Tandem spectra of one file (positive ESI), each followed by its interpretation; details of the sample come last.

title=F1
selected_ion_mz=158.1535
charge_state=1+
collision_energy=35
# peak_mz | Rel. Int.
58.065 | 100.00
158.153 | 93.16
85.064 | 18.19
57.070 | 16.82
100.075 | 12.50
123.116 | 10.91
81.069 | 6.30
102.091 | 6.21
Assigned ions: 85.064 C5H9O+, 58.065 C3H8N+. [M+H]+ of C9H19NO, probably 2,2,6,6-Tetramethyl-4-piperidinol, CC1(C)CC(O)CC(C)(C)N1. (p = 0.76). It comes off at 4.9 min.
Chance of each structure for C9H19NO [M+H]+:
- 2,2,6,6-Tetramethyl-4-piperidinol, CC1(C)CC(O)CC(C)(C)N1: 76%
- something else: 24%

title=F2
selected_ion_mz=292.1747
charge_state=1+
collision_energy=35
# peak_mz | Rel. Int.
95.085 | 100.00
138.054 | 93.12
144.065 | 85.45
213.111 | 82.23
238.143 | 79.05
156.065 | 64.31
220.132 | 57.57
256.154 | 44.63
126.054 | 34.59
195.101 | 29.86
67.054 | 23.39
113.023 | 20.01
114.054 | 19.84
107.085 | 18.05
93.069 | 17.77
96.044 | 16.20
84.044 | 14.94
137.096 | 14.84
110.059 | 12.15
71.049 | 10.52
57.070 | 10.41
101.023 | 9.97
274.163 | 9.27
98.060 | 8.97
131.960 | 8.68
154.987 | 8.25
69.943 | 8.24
Fragment formulas: 238.143 C13H20NO3+, 213.111 C11H17O4+, 156.065 C7H10NO3+, 144.065 C6H10NO3+, 138.054 C7H8NO2+, 95.085 C7H11+. Ion C13H26NO6+, likely [M+H]+ of C13H25NO6; structure open. Likely class: Organooxygen compounds. (p = 0.82). It comes off at 5.0 min.

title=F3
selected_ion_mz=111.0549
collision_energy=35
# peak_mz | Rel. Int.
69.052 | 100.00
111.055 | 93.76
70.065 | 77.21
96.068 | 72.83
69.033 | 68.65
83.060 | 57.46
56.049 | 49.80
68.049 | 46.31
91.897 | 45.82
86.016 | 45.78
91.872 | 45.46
The ion is C5H7N2O+. A better scan would help confirm this. The spectrum may be mixed. It comes off at 4.9 min.

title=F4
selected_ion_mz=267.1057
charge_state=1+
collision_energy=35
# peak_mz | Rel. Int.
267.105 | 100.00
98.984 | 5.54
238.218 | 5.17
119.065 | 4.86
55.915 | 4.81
The ion is C9H16N4NaO4+. This ion alone may not settle the call. It comes off at 5.0 min.

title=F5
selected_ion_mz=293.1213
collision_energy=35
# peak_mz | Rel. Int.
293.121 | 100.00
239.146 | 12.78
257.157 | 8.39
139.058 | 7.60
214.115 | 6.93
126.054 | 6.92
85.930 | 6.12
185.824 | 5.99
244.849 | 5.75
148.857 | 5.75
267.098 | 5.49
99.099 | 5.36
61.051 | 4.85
Best ion formula, uncertain: C11H18N4NaO4+. A better scan would help confirm this. The spectrum may be mixed. It comes off at 4.9 min.

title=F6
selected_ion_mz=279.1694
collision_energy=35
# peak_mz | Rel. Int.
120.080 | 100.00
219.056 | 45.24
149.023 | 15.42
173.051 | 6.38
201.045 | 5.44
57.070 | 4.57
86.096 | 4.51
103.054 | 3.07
Best ion formula, uncertain: C15H23N2O3+. (p = 0.66) The spectrum may be mixed. It comes off at 5.0 min.

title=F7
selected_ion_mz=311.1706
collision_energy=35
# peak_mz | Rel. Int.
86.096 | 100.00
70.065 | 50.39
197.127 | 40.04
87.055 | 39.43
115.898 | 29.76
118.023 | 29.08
The ion is C14H23N4O4+. A better scan would help confirm this. (p = 0.97). It comes off at 5.0 min.

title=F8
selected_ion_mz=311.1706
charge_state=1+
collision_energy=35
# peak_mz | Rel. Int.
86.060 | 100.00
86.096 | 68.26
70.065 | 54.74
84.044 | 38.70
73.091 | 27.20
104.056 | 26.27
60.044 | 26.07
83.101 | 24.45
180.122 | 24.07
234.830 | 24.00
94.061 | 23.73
The ion is C14H23N4O4+. A better scan would help confirm this. (p = 0.97). It comes off at 5.0 min.

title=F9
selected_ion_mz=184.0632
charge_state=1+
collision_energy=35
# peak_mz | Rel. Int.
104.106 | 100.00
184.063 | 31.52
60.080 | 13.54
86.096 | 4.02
[M+H]+ of C5H13NO4S, probably choline sulfate, C[N+](C)(C)CCOS(=O)(=O)[O-]. Likely class: Organic sulfuric acids and derivatives. (p = 0.82). It comes off at 5.0 min.
Chance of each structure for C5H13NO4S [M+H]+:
- choline sulfate, C[N+](C)(C)CCOS(=O)(=O)[O-]: 82%
- something else: 18%

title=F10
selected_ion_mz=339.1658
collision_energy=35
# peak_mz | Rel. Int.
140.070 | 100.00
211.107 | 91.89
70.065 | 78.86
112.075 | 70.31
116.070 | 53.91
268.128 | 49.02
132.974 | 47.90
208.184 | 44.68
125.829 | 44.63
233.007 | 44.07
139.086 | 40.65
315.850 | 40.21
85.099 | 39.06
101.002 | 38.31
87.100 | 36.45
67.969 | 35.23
Best ion formula, uncertain: C15H23N4O5+. A better scan would help confirm this. (p = 0.72). It comes off at 5.0 min.

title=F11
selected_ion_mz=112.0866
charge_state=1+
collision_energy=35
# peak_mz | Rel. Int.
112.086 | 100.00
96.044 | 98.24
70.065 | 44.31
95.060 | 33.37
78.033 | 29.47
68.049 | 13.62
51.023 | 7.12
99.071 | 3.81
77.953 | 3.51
The ion is C5H10N3+. Possibly formed in the source. It comes off at 5.0 min.

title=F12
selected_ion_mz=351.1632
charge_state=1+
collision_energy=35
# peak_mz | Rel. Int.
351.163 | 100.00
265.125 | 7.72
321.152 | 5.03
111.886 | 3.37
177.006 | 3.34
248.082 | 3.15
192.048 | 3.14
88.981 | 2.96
Ion C14H24N4NaO5+, likely [M+Na]+ of C14H24N4O5; structure open. This ion alone may not settle the call. (p = 0.80). It comes off at 5.0 min.

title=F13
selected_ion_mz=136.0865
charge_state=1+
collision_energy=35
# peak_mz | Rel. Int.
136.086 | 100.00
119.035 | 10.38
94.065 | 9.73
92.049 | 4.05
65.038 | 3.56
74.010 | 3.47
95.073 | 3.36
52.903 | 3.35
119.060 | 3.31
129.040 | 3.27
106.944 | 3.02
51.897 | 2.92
Ion C7H10N3+, likely [M+H]+ of C7H9N3; structure open. It comes off at 5.0 min.

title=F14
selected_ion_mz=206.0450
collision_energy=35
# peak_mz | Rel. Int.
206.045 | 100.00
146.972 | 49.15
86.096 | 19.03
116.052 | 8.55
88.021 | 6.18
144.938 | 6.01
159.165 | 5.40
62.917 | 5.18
Peaks explained: 146.972 C2H4NaO4S+, 86.096 C5H12N+. [M+Na]+ of C5H13NO4S, probably choline sulfate, C[N+](C)(C)CCOS(=O)(=O)[O-]. Likely class: Organic sulfuric acids and derivatives. (p = 0.79). It comes off at 4.9 min.
Chance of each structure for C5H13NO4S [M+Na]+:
- choline sulfate, C[N+](C)(C)CCOS(=O)(=O)[O-]: 79%
- something else: 21%

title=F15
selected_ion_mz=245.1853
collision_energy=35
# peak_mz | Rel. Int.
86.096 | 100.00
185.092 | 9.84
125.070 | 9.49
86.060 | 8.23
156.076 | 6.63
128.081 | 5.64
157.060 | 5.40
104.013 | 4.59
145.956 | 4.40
[M+H]+ of C12H24N2O3; a weak lead is H-Leu-Ile-OH, CCC(C)C(NC(=O)C(N)CC(C)C)C(=O)O or something close to it. Likely class: Carboxylic acids and derivatives. (p = 0.60) The spectrum may be mixed. It comes off at 5.0 min.
Chance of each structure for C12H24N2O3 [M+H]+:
- H-Leu-Ile-OH, CCC(C)C(NC(=O)C(N)CC(C)C)C(=O)O: 5%
- Isoleucylisoleucine, CCC(C)C(N)C(=O)NC(C(=O)O)C(C)CC: 5%
- H-Ile-Leu-OH, CCC(C)C(N)C(=O)NC(CC(C)C)C(=O)O: 4%
- something else: 86%

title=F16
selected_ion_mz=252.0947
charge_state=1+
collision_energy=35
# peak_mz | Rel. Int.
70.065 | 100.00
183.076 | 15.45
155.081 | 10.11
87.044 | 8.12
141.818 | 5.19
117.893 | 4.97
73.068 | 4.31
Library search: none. Candidate ion formulas, none certain: C9H15N3NaO4+ (75% of fragment height). It comes off at 4.9 min.

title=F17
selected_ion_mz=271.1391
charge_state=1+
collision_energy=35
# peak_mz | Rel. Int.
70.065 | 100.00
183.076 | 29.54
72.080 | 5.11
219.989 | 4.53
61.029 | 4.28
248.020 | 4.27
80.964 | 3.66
Best ion formula, uncertain: C11H19N4O4+. (p = 0.70). It comes off at 4.9 min.

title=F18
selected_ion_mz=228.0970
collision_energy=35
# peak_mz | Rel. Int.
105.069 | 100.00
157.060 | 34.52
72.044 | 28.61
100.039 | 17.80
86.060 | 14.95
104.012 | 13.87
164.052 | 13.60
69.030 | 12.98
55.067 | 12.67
Best ion formula, uncertain: C9H14N3O4+. (p = 0.71). It comes off at 4.9 min.

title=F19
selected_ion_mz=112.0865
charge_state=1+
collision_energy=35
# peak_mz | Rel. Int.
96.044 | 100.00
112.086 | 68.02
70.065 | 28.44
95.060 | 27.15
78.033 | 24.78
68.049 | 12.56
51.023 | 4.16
The ion is C5H10N3+. Possibly formed in the source. It comes off at 4.9 min.

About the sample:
Species: Homo sapiens
Acquired on: Obitrap ID-X Tribrid
Study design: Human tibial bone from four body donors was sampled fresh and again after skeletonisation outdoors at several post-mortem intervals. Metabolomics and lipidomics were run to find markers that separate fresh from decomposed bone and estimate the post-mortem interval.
Clinical group: deceased body donor
Decomposition stage: Skeletonised
Time: 834 days post-mortem
Method: HILIC, positive ESI, metabolomics
Material: tibial bone
Title: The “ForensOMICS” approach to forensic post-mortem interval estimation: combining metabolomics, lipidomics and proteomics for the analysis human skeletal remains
